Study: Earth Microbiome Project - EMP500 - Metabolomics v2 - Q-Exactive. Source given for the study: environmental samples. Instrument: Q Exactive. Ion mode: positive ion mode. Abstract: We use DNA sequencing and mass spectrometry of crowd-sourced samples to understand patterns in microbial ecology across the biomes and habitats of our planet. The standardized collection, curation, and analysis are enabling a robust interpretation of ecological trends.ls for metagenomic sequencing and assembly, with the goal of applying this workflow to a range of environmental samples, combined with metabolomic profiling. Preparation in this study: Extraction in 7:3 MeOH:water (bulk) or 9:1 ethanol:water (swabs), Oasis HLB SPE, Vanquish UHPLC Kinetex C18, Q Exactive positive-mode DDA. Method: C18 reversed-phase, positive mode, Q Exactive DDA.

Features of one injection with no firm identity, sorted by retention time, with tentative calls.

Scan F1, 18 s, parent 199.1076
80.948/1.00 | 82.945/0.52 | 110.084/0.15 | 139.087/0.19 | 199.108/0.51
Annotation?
Ion formula C9H15N2O3+; adduct and structure open. This scan alone may not settle the call. Some main peaks are unassigned, so the spectrum may be mixed.

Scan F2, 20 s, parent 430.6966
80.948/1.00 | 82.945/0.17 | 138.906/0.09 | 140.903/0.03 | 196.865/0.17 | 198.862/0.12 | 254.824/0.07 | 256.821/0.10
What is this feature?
Likely inorganic or metal-containing ion.

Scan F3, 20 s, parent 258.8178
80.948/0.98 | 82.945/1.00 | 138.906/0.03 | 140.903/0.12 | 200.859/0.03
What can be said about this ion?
Likely inorganic or metal-containing ion.

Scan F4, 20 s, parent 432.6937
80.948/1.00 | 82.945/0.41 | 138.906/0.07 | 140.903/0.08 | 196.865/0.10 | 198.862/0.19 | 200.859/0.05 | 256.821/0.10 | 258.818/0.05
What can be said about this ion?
Likely inorganic or metal-containing ion.

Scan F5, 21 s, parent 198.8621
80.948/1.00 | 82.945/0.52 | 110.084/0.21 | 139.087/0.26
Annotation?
Likely inorganic or metal-containing ion.

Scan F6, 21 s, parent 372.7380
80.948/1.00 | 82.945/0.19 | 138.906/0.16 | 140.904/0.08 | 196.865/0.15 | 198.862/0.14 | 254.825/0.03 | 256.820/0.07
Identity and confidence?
Likely inorganic or metal-containing ion.

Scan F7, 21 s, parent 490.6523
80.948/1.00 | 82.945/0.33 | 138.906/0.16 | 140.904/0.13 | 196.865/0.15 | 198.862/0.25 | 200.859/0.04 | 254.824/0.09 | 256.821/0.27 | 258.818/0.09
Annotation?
Likely inorganic or metal-containing ion.

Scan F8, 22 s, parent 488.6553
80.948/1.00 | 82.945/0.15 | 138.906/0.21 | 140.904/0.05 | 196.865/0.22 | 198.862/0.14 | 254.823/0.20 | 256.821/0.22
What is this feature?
Likely inorganic or metal-containing ion.

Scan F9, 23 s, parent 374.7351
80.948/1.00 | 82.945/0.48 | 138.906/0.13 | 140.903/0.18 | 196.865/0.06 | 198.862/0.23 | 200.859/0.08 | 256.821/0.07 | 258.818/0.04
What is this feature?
Likely inorganic or metal-containing ion.

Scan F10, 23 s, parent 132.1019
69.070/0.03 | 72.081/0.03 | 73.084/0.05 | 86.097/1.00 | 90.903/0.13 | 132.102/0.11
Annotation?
Tentatively Leucine, CC(C)CC(N)C(=O)O or a related isomer (C6H13NO2, [M+H]+). Likely class: Carboxylic acids and derivatives.
Ranked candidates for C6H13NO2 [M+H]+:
  Leucine, CC(C)CC(N)C(=O)O, p=0.53
  Isoleucine, CCC(C)C(N)C(=O)O, p=0.09
  none of these, p=0.38
Peak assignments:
  132.102 = precursor
  86.097 = C5H12N+

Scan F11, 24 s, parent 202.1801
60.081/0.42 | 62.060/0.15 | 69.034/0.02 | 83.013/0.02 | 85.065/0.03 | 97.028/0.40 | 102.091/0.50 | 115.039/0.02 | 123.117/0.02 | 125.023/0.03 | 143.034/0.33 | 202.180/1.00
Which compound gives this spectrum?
[M+H]+ of C11H23NO2; best candidate, uncertain: 4-Hydroxy-1-(2-hydroxyethyl)-2,2,6,6-tetramethylpiperidine, CC1(C)CC(O)CC(C)(C)N1CCO.
Ranked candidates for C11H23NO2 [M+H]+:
  4-Hydroxy-1-(2-hydroxyethyl)-2,2,6,6-tetramethylpiperidine, CC1(C)CC(O)CC(C)(C)N1CCO, p=0.54
  none of these, p=0.46
Peak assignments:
  202.180 = precursor
  123.117 = C9H15+
  102.091 = C5H12NO+
  85.065 = C5H9O+
  62.060 = C2H8NO+
  60.081 = C3H10N+

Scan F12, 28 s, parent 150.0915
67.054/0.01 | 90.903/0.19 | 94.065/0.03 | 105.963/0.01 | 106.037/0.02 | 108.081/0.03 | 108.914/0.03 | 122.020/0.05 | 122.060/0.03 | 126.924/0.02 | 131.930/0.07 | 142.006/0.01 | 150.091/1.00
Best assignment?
Ion formula C9H12NO+; adduct and structure open. This scan alone may not settle the call.

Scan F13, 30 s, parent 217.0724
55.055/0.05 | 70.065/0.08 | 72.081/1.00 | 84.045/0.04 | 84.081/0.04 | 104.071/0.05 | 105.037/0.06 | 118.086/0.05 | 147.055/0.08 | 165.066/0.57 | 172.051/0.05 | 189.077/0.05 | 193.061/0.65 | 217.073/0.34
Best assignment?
Low-mass fragments fit 104.071 C4H10NO2+, 72.081 C4H10N+, 70.065 C4H8N+, 55.055 C4H7+.

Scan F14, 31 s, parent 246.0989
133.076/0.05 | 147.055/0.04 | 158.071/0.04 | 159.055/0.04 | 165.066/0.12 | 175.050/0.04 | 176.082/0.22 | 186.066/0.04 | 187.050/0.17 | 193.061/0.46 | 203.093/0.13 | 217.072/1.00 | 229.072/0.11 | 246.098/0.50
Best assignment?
[M+H]+ of C11H11N5O2; best candidate, uncertain: N=C1NC(=O)C(=C2CCNC(=O)c3[nH]ccc32)N1.
Ranked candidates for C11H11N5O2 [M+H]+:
  N=C1NC(=O)C(=C2CCNC(=O)c3[nH]ccc32)N1, p=0.58
  NC1=NC(=C2CNC(=O)c3[nH]ccc3C2)C(=O)N1, p=0.06
  none of these, p=0.36
Peak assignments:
  246.098 = precursor
  229.072 = C11H9N4O2+
  217.072 = C10H9N4O2+
  203.093 = C10H11N4O+
  187.050 = C10H7N2O2+
  176.082 = C9H10N3O+
  165.066 = C8H9N2O2+
  159.055 = C9H7N2O+
  133.076 = C8H9N2+

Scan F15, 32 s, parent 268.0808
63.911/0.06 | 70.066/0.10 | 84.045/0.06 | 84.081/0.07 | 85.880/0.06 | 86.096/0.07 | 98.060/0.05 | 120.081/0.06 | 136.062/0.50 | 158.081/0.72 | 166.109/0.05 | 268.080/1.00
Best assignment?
[M+Na]+ of C11H11N5O2; best candidate, uncertain: N=C1NC(=O)C(=C2CCNC(=O)c3[nH]ccc32)N1. Another ion of the same compound would help confirm this.
Peak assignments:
  268.080 = precursor
  158.081 = C8H11N2Na+•
  136.062 = C5H6N5+
  120.081 = C8H10N+
  98.060 = C5H8NO+
  84.045 = C4H6NO+
  70.066 = C4H8N+
